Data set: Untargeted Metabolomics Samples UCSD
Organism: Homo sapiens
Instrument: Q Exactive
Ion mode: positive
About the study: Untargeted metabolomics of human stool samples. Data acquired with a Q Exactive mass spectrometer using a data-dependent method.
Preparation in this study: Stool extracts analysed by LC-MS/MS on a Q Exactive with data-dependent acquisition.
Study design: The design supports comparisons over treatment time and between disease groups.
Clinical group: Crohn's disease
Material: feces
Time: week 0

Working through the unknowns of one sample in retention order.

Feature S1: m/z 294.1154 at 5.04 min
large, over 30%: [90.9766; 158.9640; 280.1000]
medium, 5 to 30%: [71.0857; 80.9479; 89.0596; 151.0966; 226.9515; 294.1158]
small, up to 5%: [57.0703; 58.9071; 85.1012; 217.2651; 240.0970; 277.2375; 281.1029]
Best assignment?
Low-mass fragments fit 151.0966 C6H15O4+, 89.0596 C4H9O2+, 71.0857 C5H11+. Commonly read as 89.0596 (polyethylene glycol unit), though other structures fit.

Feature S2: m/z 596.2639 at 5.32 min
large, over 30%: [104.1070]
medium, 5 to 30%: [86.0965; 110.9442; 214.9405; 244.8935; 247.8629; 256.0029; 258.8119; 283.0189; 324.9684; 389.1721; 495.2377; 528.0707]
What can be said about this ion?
Low-mass fragments fit 104.1070 C5H14NO+, 86.0965 C5H12N+. Commonly read as 104.1070 (choline), 86.0965 (leucine or isoleucine immonium), though other structures fit.

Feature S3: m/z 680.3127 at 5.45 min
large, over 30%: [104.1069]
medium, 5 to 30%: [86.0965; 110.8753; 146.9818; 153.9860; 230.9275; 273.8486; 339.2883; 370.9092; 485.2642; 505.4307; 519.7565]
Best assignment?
Low-mass fragments fit 104.1069 C5H14NO+, 86.0965 C5H12N+. Commonly read as 104.1069 (choline), though other structures fit.

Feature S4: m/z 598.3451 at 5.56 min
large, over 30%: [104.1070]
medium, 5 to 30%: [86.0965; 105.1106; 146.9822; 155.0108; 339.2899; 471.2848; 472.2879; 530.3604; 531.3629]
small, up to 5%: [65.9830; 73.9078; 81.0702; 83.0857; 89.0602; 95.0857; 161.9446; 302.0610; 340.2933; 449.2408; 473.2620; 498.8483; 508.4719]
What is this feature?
Low-mass fragments fit 104.1070 C5H14NO+, 86.0965 C5H12N+. Commonly read as 104.1070 (choline), 86.0965 (leucine or isoleucine immonium), though other structures fit.

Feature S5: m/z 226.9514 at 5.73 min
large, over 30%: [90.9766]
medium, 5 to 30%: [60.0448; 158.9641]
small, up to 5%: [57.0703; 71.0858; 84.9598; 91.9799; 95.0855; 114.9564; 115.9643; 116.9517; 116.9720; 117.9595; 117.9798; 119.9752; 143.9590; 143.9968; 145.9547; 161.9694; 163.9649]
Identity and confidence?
Likely inorganic or metal-containing ion. Confidence 0.80.

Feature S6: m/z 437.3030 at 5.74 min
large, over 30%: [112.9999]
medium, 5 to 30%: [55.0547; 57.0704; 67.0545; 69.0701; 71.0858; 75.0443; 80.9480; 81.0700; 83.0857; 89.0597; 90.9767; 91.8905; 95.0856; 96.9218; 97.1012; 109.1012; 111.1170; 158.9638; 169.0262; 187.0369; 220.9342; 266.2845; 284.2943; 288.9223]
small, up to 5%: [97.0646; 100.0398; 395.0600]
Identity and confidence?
C22H46O6P+; most likely C22H45O6P as [M+H]+. No structure assigned. Confidence 0.78.
Possible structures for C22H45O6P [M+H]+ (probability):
0.18 CCCCCCCCC=CCCCCCCCCOCC(O)COP(=O)(O)OC (in silico)
0.82 none of these

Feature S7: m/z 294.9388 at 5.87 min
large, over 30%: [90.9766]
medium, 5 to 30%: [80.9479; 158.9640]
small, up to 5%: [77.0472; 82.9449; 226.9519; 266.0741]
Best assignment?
Likely inorganic or metal-containing ion. Confidence 0.80.

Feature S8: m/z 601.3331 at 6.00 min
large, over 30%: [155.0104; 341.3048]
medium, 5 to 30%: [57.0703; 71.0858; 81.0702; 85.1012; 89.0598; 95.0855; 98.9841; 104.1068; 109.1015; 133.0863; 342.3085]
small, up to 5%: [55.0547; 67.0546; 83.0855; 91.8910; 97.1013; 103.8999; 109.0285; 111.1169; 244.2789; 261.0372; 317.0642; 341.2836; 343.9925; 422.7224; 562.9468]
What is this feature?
Likely the lipid LPI 18:0 (C27H53O12P, [M+H]+). Confidence 0.71.

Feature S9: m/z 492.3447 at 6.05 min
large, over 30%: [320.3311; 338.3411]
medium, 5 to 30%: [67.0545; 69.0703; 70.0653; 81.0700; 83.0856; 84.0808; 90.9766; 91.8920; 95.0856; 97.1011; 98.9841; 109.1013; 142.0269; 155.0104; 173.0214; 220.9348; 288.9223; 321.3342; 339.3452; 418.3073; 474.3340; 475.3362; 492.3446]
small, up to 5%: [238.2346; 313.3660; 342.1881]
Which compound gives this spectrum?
Likely the lipid LPE O-20:2 (C25H50NO6P, [M+H]+). Confidence 0.89.

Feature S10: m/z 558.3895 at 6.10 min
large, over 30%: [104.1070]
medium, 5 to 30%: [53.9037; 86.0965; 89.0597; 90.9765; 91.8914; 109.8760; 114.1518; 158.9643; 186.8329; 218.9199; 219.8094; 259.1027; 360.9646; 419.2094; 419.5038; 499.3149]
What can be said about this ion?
Tentative composition C28H58NNaO6P+. A better scan would help confirm this. Confidence 0.73.

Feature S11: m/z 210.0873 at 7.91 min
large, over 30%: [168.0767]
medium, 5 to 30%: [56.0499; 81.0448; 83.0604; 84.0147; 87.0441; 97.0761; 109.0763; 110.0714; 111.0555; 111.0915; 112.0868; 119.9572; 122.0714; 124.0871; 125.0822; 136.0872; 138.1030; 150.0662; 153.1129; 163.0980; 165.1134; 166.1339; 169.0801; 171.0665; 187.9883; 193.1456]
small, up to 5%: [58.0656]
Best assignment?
Tentative composition C9H12N3O3+. Confidence 0.85.

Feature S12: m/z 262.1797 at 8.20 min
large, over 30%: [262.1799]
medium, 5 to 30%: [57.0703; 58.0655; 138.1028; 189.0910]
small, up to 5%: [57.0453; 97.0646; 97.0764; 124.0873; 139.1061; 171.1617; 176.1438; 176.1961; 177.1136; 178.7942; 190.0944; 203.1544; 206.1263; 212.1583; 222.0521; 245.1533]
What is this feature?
Ion formula C16H24NO2+; adduct and structure open. A better scan would help confirm this. Confidence 0.96.

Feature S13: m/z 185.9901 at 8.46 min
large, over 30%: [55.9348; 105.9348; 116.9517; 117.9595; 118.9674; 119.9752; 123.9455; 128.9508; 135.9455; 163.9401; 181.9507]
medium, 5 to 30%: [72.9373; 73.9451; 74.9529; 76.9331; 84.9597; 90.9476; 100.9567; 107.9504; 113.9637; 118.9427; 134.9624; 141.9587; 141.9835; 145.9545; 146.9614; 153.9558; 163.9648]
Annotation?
Likely inorganic or metal-containing ion. Confidence 0.80.
